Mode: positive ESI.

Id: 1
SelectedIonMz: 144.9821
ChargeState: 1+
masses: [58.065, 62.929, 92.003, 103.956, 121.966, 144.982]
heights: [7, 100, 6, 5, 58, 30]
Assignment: Reads as inorganic or metal-containing ion. Confidence 0.80. RT 148 s. Energy setting: 53.

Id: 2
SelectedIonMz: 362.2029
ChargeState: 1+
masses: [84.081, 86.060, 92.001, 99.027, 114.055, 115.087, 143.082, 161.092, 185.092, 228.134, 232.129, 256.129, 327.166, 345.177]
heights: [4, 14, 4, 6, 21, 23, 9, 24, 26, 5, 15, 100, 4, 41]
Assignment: [M+NH4]+ of C14H24N4O6; a weak lead is CC(=O)NC(C)C(=O)NC(C)C(=O)NC(C)C(=O)NC(C)C(=O)O or something close to it. Confidence 0.64. RT 148 s. Energy setting: 53.
Chance of each structure for C14H24N4O6 [M+NH4]+: CC(=O)NC(C)C(=O)NC(C)C(=O)NC(C)C(=O)NC(C)C(=O)O (0.64); not listed (0.36)
Peaks: 345.177: C14H25N4O6+; 327.166: C14H23N4O5+; 256.129: C11H18N3O4+; 232.129: C9H18N3O4+; 228.134: C10H18N3O3+; 185.092: C8H13N2O3+; 161.092: C6H13N2O3+; 143.082: C6H11N2O2+; 115.087: C5H11N2O+; 114.055: C5H8NO2+; 86.060: C4H8NO+; 84.081: C5H10N+

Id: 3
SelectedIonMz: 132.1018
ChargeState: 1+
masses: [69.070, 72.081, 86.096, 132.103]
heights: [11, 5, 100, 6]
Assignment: [M+H]+ of C6H13NO2; a weak lead is Leucine, CC(C)CC(N)C(=O)O or something close to it. Confidence 0.55. RT 142 s. Energy setting: 53.
Chance of each structure for C6H13NO2 [M+H]+: Leucine, CC(C)CC(N)C(=O)O (0.28); Isoleucine, CCC(C)C(N)C(=O)O (0.09); not listed (0.63)
Peaks: 132.103: C6H14NO2+ precursor; 86.096: C5H12N+; 72.081: C4H10N+; 69.070: C5H9+

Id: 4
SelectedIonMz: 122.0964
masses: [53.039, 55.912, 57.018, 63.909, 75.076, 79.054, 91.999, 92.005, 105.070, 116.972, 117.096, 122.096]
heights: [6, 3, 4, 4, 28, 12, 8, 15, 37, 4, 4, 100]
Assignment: The ion is C8H12N+. RT 135 s. Energy setting: 53.

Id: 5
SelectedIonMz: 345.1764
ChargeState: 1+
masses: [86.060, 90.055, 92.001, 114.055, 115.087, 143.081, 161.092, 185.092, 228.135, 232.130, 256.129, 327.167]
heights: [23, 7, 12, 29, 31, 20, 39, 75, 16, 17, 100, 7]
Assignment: [M+H]+ of C14H24N4O6; probably CC(=O)NC(C)C(=O)NC(C)C(=O)NC(C)C(=O)NC(C)C(=O)O or a near isomer. Confidence 0.75. RT 145 s. Energy setting: 53.
Chance of each structure for C14H24N4O6 [M+H]+: CC(=O)NC(C)C(=O)NC(C)C(=O)NC(C)C(=O)NC(C)C(=O)O (0.75); not listed (0.25)
Peaks: 327.167: C14H23N4O5+; 256.129: C11H18N3O4+; 232.130: C9H18N3O4+; 228.135: C10H18N3O3+; 185.092: C8H13N2O3+; 161.092: C6H13N2O3+; 143.081: C6H11N2O2+; 115.087: C5H11N2O+; 114.055: C5H8NO2+; 92.001: C4N2O+•; 90.055: C3H8NO2+; 86.060: C4H8NO+

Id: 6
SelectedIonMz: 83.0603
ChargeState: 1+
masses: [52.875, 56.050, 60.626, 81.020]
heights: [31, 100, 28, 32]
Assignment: Ion C4H7N2+, likely [M+H]+ of C4H6N2; structure open. This scan alone may not settle the call. Confidence 0.82. RT 142 s. Energy setting: 53.
Chance of each structure for C4H6N2 [M+H]+: Fomepizole, Cc1cn[nH]c1 (0.25); 1-Methylimidazole, Cn1ccnc1 (0.05); 4-methylimidazole, Cc1cnc[nH]1 (0.05); not listed (0.65)
Peaks: 56.050: C3H6N+

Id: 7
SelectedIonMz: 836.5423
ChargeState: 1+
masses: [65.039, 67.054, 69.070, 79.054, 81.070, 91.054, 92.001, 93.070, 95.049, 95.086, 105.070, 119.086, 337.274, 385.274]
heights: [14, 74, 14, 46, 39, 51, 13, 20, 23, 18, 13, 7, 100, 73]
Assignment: Best ion formula, uncertain: C46H79NO10P+. RT 142 s. Energy setting: 53.
Peaks: 385.274: C25H37O3+; 337.274: C21H37O3+; 119.086: C9H11+; 105.070: C8H9+; 95.086: C7H11+; 95.049: C6H7O+; 93.070: C7H9+; 91.054: C7H7+; 81.070: C6H9+; 79.054: C6H7+; 69.070: C5H9+; 67.054: C5H7+; 65.039: C5H5+

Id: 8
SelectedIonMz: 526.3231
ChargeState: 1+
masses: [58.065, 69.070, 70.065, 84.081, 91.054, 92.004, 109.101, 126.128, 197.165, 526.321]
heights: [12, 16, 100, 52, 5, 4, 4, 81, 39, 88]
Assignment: Low-mass fragments fit 126.128 C8H16N+, 91.054 C7H7+, 84.081 C5H10N+, 70.065 C4H8N+, 69.070 C5H9+, 58.065 C3H8N+. Often a marker: 84.081 (lysine or pipecolate immonium), 70.065 (proline immonium); isomers are possible. RT 135 s. Energy setting: 53.

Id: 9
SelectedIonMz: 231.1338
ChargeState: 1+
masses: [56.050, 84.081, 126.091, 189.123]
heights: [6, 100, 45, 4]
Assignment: Likely N,N'-Diacetyl-lysine, CC(=O)NCCCCC(NC(C)=O)C(=O)O (C10H18N2O4, [M+H]+). Likely class: Carboxylic acids and derivatives. Confidence 0.78. RT 138 s. Energy setting: 53.
Chance of each structure for C10H18N2O4 [M+H]+: N,N'-Diacetyl-lysine, CC(=O)NCCCCC(NC(C)=O)C(=O)O (0.78); not listed (0.22)
Peaks: 189.123: C8H17N2O3+; 126.091: C7H12NO+; 84.081: C5H10N+; 56.050: C3H6N+

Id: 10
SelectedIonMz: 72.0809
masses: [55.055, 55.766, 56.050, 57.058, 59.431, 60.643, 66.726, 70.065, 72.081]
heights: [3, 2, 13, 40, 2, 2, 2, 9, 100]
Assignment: The ion is C4H10N+. Confidence 1.00. RT 139 s. Energy setting: 53.
Peaks: 72.081: C4H10N+ precursor; 56.050: C3H6N+; 55.055: C4H7+

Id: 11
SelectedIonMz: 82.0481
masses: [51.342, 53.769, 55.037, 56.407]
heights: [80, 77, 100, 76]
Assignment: The ion is C4H5N2+. What was isolated is the M+1 isotope of that ion. RT 135 s. Energy setting: 53.

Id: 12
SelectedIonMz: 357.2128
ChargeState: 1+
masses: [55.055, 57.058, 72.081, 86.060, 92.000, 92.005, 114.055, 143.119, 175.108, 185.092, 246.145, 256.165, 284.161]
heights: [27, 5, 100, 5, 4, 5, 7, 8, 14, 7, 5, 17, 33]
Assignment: Best ion formula, uncertain: C16H29N4O5+. This spectrum alone may not be enough to confirm it. Confidence 0.82. RT 146 s. Energy setting: 53.
Peaks: 284.161: C13H22N3O4+; 256.165: C12H22N3O3+; 246.145: C10H20N3O4+; 185.092: C8H13N2O3+; 175.108: C7H15N2O3+; 143.119: C7H15N2O+; 114.055: C5H8NO2+; 86.060: C4H8NO+; 72.081: C4H10N+; 55.055: C4H7+

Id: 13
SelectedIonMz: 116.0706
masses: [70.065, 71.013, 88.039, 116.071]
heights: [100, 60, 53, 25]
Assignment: Ion C5H10NO2+, likely [M+H]+ of C5H9NO2; structure open. Likely class: Carboxylic acids and derivatives. Confidence 0.88. RT 145 s. Energy setting: 53.
Chance of each structure for C5H9NO2 [M+H]+: Proline, O=C(O)C1CCCN1 (0.41); not listed (0.59)
Peaks: 116.071: C5H10NO2+ precursor; 88.039: C3H6NO2+; 71.013: C3H3O2+; 70.065: C4H8N+

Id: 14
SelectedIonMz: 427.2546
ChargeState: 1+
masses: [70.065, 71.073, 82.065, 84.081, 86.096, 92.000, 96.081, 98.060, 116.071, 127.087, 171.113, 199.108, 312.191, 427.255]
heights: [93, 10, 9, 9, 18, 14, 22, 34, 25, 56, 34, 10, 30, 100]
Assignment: Best ion formula, uncertain: C20H35N4O6+. Confidence 0.57. RT 142 s. Energy setting: 53.
Chance of each structure for C20H34N4O6 [M+H]+: CC(C)CC(NC(=O)C1CCCN1C(=O)C(N)C(C)O)C(=O)N1CCCC1C(=O)O (in silico) (0.06); CCC(C)C(NC(=O)C1CCCN1C(=O)C(N)C(C)O)C(=O)N1CCCC1C(=O)O (in silico) (0.05); not listed (0.89)
Peaks: 427.255: C20H35N4O6+ precursor; 312.191: C15H26N3O4+; 199.108: C9H15N2O3+; 171.113: C8H15N2O2+; 127.087: C6H11N2O+; 116.071: C5H10NO2+; 98.060: C5H8NO+; 96.081: C6H10N+; 92.000: C4N2O+•; 86.096: C5H12N+; 84.081: C5H10N+; 82.065: C5H8N+; 70.065: C4H8N+

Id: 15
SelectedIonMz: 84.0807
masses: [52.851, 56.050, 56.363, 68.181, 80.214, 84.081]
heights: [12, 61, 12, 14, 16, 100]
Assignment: The ion is C5H10N+. This scan alone may not settle the call. Confidence 0.98. The spectrum may be mixed. RT 148 s. Energy setting: 53.
Peaks: 84.081: C5H10N+ precursor; 56.050: C3H6N+

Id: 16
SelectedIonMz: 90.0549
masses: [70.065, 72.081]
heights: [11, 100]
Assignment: The ion is C3H8NO2+. Much of the strong signal is not assigned to this ion. The spectrum may be mixed. RT 145 s. Energy setting: 53.

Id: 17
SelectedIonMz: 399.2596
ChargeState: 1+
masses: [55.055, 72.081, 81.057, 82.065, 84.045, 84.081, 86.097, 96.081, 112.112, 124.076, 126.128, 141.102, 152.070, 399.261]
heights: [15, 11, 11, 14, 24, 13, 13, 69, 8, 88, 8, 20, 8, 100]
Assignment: Ranked ion formulas (unconfirmed): C19H35N4O5+ (score 0.44, explains 100%). Low-mass fragments fit 152.070 C8H10NO2+, 141.102 C7H13N2O+, 126.128 C8H16N+, 124.076 C7H10NO+, 112.112 C7H14N+, 96.081 C6H10N+, 86.097 C5H12N+, 84.081 C5H10N+, 84.045 C4H6NO+, 82.065 C5H8N+, 72.081 C4H10N+, 55.055 C4H7+. Often a marker: 86.097 (leucine or isoleucine immonium), 84.045 (glutamate or glutamine fragment); isomers are possible. RT 145 s. Energy setting: 53.

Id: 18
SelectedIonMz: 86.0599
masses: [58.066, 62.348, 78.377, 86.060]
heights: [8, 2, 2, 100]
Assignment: The ion is C4H8NO+. This scan alone may not settle the call. Confidence 0.97. RT 135 s. Energy setting: 53.
Peaks: 86.060: C4H8NO+ precursor; 58.066: C3H8N+

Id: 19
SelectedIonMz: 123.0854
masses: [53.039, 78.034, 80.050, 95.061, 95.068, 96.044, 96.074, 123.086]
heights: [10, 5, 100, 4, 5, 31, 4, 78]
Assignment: No confident match or formula. The spectrum may be mixed. RT 151 s. Energy setting: 53.

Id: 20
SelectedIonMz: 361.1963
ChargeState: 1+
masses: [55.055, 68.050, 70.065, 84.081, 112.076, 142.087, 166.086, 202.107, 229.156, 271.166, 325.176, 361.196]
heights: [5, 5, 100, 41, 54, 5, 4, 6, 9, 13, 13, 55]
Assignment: Ranked ion formulas (unconfirmed): C16H29N2O7+ (score 0.61, explains 84%). Top candidate: [M+H]+ of C16H28N2O7. If C16H29N2O7+: main product ions: 325.176 C16H25N2O5+, 271.166 C13H23N2O4+, 229.156 C11H21N2O3+, 202.107 C9H16NO4+, 166.086 C9H12NO2+, 142.087 C7H12NO2+, 112.076 C6H10NO+, 84.081 C5H10N+, 70.065 C4H8N+, 68.050 C4H6N+, 55.055 C4H7+. Losses from the precursor: 2 H2O to 325.176. RT 139 s. Energy setting: 53.

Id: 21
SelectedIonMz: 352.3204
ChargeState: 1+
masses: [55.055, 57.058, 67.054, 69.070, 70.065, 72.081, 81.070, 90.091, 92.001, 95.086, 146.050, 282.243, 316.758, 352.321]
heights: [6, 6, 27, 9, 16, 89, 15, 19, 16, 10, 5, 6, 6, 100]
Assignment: [M+H]+ of C22H41NO2; a weak lead is 2-(dimethylamino)ethyl (9Z,12Z)-octadeca-9,12-dienoate, CCCCCC=CCC=CCCCCCCCC(=O)OCCN(C)C or something close to it. Likely class: Fatty Acyls. Confidence 0.54. RT 136 s. Energy setting: 53.
Chance of each structure for C22H41NO2 [M+H]+: 2-(dimethylamino)ethyl (9Z,12Z)-octadeca-9,12-dienoate, CCCCCC=CCC=CCCCCCCCC(=O)OCCN(C)C (0.54); N-(1-hydroxybutan-2-yl)octadeca-9,12-dienamide, CCCCCC=CCC=CCCCCCCCC(=O)NC(CC)CO (0.05); not listed (0.41)
Peaks: 352.321: C22H42NO2+ precursor; 282.243: C17H32NO2+; 95.086: C7H11+; 90.091: C4H12NO+; 81.070: C6H9+; 72.081: C4H10N+; 70.065: C4H8N+; 69.070: C5H9+; 67.054: C5H7+; 55.055: C4H7+

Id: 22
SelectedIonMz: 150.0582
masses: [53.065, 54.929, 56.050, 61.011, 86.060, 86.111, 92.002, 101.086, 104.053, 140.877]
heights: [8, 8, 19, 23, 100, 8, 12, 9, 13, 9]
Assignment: Losses from the precursor: CH2O2 to 104.053. Low-mass fragments fit 86.060 C4H8NO+, 56.050 C3H6N+. RT 152 s. Energy setting: 53.

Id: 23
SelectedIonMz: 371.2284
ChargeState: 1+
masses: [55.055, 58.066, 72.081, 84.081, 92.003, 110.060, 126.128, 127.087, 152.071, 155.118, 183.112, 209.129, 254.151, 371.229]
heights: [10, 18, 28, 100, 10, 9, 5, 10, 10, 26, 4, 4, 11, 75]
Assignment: Ranked ion formulas (unconfirmed): C17H31N4O5+ (score 0.66, explains 76%). Top candidate: [M+H]+ of C17H30N4O5. If C17H31N4O5+: main product ions: 254.151 C12H20N3O3+, 209.129 C11H17N2O2+, 183.112 C9H15N2O2+, 155.118 C8H15N2O+, 152.071 C8H10NO2+, 127.087 C6H11N2O+, 126.128 C8H16N+, 110.060 C6H8NO+, 84.081 C5H10N+, 72.081 C4H10N+, 58.066 C3H8N+, 55.055 C4H7+. RT 149 s. Energy setting: 53.

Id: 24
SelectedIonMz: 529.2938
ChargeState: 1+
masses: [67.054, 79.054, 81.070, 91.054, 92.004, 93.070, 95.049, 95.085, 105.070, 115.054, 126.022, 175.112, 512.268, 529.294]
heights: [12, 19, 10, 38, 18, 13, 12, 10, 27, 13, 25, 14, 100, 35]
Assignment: Best ion formula, uncertain: C26H45N2O7S+. This spectrum alone may not be enough to confirm it. Confidence 0.74. RT 152 s. Energy setting: 53.
Peaks: 529.294: C26H45N2O7S+ precursor; 512.268: C26H42NO7S+; 175.112: C12H15O+; 126.022: C2H8NO3S+; 115.054: C9H7+; 105.070: C8H9+; 95.085: C7H11+; 95.049: C6H7O+; 93.070: C7H9+; 91.054: C7H7+; 81.070: C6H9+; 79.054: C6H7+; 67.054: C5H7+

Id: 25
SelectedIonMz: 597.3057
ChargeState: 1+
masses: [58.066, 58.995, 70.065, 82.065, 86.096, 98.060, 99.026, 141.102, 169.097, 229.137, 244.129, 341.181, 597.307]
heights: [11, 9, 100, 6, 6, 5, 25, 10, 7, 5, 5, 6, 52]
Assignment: Low-mass fragments fit 169.097 C8H13N2O2+, 141.102 C7H13N2O+, 98.060 C5H8NO+, 86.096 C5H12N+, 82.065 C5H8N+, 70.065 C4H8N+, 58.066 C3H8N+. Often a marker: 70.065 (proline immonium); isomers are possible. RT 136 s. Energy setting: 53.

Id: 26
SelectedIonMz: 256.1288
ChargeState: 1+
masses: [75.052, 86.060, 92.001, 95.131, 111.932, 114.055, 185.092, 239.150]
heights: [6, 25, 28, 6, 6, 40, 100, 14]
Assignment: Best ion formula, uncertain: C11H18N3O4+. May be an in-source fragment. Confidence 0.79. RT 149 s. Energy setting: 53.
Peaks: 185.092: C8H13N2O3+; 114.055: C5H8NO2+; 92.001: C4N2O+•; 86.060: C4H8NO+

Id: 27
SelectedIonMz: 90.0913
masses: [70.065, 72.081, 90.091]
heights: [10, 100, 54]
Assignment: Likely Dimethylethanolamine, CN(C)CCO (C4H11NO, [M+H]+). Likely class: Organonitrogen compounds. Confidence 0.77. RT 142 s. Energy setting: 53.
Chance of each structure for C4H11NO [M+H]+: Dimethylethanolamine, CN(C)CCO (0.77); not listed (0.23)
Peaks: 90.091: C4H12NO+ precursor; 72.081: C4H10N+

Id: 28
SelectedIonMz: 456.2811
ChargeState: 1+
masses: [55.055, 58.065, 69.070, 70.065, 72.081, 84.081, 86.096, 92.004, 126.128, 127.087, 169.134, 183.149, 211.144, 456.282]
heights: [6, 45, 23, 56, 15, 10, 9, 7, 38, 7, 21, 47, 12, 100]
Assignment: Best ion formula, uncertain: C21H38N5O6+. This spectrum alone may not be enough to confirm it. Confidence 0.59. RT 135 s. Energy setting: 53.
Peaks: 456.282: C21H38N5O6+ precursor; 211.144: C11H19N2O2+; 183.149: C10H19N2O+; 169.134: C9H17N2O+; 127.087: C6H11N2O+; 126.128: C8H16N+; 86.096: C5H12N+; 84.081: C5H10N+; 72.081: C4H10N+; 70.065: C4H8N+; 69.070: C5H9+; 58.065: C3H8N+; 55.055: C4H7+

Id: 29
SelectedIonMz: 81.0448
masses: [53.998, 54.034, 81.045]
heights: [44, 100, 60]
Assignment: Ion C4H5N2+, likely [M+H]+ of C4H4N2; structure open. Confidence 0.88. RT 138 s. Energy setting: 53.
Chance of each structure for C4H4N2 [M+H]+: Pyrimidine, c1cncnc1 (0.29); Pyridazine, c1ccnnc1 (0.07); Pyrazine, c1cnccn1 (0.07); not listed (0.57)
Peaks: 81.045: C4H5N2+ precursor; 54.034: C3H4N+

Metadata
MS platform: Thermo Q Exactive Orbitrap
Preparation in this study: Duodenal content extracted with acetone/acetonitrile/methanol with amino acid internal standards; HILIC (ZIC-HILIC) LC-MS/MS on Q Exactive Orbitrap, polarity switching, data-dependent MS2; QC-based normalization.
Run type: pooled QC
Run details: sample source: Quality Control; treatment group: Quality Control; chromatography: HILIC; Merck SeQuant ZIC-HILIC (150 x 2.1 mm, 5 µm); material: Duodenum
Dataset: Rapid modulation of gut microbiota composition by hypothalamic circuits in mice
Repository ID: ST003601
